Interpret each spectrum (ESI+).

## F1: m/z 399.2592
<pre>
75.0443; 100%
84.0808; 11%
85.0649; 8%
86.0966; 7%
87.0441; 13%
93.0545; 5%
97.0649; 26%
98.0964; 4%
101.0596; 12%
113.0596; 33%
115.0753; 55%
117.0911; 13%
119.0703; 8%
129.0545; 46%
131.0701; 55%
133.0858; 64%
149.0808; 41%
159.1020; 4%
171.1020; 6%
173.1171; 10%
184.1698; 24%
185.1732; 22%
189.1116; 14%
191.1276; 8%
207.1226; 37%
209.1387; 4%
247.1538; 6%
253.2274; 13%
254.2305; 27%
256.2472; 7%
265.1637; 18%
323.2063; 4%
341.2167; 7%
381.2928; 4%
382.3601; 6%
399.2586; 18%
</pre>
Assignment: Small ions: 173.1171 C9H17O3+, 171.1020 C9H15O3+, 149.0808 C6H13O4+, 133.0858 C6H13O3+, 131.0701 C6H11O3+, 129.0545 C6H9O3+, 119.0703 C5H11O3+, 117.0911 C6H13O2+, 115.0753 C6H11O2+, 113.0596 C6H9O2+, 101.0596 C5H9O2+, 97.0649 C6H9O+, 93.0545 C3H9O3+, 87.0441 C4H7O2+, 86.0966 C5H12N+, 85.0649 C5H9O+, 84.0808 C5H10N+, 75.0443 C3H7O2+. Commonly read as 133.0858 (polyethylene glycol unit), though other structures fit. Retention 2.6 min.

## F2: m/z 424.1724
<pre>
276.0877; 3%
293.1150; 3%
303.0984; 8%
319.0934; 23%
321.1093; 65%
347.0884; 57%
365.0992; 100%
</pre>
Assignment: Precursor loses C3H9N to 365.0992. Retention 2.6 min.

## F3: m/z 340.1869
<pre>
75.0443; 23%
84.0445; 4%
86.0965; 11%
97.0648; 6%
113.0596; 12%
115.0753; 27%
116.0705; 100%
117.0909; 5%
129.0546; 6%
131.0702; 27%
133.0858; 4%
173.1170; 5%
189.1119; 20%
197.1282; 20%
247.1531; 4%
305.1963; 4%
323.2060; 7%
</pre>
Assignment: Ion formula probably C16H26N3O5+. Confidence 0.78. Retention 2.6 min.
Ranked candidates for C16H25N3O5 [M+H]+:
- CC(C)CC(NC(=O)C1CCC(=O)N1)C(=O)N1CCCC1C(=O)O, p=18%
- CCC(C)C(NC(=O)C1CCC(=O)N1)C(=O)N1CCCC1C(=O)O, p=16%
- CC=C(NC=O)C(=O)NC(CC(C)C)C(=O)N1CCCC1C(=O)O (in silico), p=3%
- something else, p=63%
Annotated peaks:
- 75.0443 C3H7O2+
- 84.0445 C4H6NO+
- 86.0965 C5H12N+
- 97.0648 C6H9O+
- 113.0596 C6H9O2+
- 115.0753 C6H11O2+
- 116.0705 C5H10NO2+
- 117.0909 C6H13O2+
- 129.0546 C6H9O3+
- 131.0702 C6H11O3+
- 133.0858 C6H13O3+
- 173.1170 C9H17O3+ loss of C7H9N3O2
- 189.1119 C9H17O4+ loss of C7H9N3O
- 197.1282 C10H17N2O2+ loss of C6H9NO3

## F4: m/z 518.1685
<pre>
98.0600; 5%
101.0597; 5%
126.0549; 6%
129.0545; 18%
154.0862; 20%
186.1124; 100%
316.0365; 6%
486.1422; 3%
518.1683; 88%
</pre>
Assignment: Small ions: 154.0862 C8H12NO2+, 129.0545 C6H9O3+, 126.0549 C6H8NO2+, 101.0597 C5H9O2+, 98.0600 C5H8NO+. Candidate ion formulas, none certain: C29H25N3NaO5+ (97% of fragment height); C25H29ClN3O7+ (97% of fragment height). Retention 2.6 min.

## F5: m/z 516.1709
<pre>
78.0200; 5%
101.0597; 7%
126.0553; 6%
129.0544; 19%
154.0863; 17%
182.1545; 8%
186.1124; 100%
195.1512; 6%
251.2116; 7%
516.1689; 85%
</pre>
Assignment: Small ions: 154.0863 C8H12NO2+, 129.0544 C6H9O3+, 126.0553 C6H8NO2+, 101.0597 C5H9O2+. Retention 2.6 min.

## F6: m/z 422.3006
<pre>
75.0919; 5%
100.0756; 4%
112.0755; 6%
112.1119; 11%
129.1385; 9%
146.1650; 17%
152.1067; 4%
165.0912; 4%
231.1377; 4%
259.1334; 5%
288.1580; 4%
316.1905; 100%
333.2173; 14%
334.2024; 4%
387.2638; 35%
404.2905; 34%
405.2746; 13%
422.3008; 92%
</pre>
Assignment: Ion formula probably C23H40N3O4+. Confidence 0.64. Retention 2.7 min.
Annotated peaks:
- 75.0919 C3H11N2+
- 112.0755 C6H10NO+
- 112.1119 C7H14N+
- 129.1385 C7H17N2+
- 146.1650 C7H20N3+
- 152.1067 C9H14NO+
- 333.2173 C19H29N2O3+ loss of C4H11NO
- 334.2024 C19H28NO4+ loss of C4H12N2
- 387.2638 C23H35N2O3+ loss of H2O + NH3
- 404.2905 C23H38N3O3+ loss of H2O
- 405.2746 C23H37N2O4+ loss of NH3
- 422.3008 precursor

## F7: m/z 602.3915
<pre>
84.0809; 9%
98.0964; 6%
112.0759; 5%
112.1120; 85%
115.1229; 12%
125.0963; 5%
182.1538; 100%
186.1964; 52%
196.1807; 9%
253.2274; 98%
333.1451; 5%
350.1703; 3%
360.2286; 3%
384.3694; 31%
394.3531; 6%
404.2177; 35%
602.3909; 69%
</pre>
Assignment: Candidate ion formulas, none certain: C32H52N5O6+ (98% of fragment height). The first would be C32H51N5O6 as [M+H]+. If C32H52N5O6+: fragments: 404.2177 C21H30N3O5+, 394.3531 C22H44N5O+, 384.3694 C21H46N5O+, 333.1451 C17H21N2O5+, 253.2274 C15H29N2O+, 196.1807 C11H22N3+, 186.1964 C10H24N3+, 182.1538 C11H20NO+, 125.0963 C8H13O+, 115.1229 C6H15N2+, 112.1120 C7H14N+, 112.0759 C6H10NO+, 98.0964 C6H12N+, 84.0809 C5H10N+. Retention 2.7 min.

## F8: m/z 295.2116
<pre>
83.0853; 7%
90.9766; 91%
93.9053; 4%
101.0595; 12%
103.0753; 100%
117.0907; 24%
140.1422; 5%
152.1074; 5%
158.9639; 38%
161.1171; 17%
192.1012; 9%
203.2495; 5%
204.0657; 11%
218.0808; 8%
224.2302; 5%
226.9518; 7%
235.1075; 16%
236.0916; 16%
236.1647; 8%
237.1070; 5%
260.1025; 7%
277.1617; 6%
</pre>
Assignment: Ion formula probably C14H31O6+. This ion alone may not settle the call. Retention 2.8 min.

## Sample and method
Organism or sample type: Tunicata
Acquired on: 6545 Q-TOF LC/MS
Preparation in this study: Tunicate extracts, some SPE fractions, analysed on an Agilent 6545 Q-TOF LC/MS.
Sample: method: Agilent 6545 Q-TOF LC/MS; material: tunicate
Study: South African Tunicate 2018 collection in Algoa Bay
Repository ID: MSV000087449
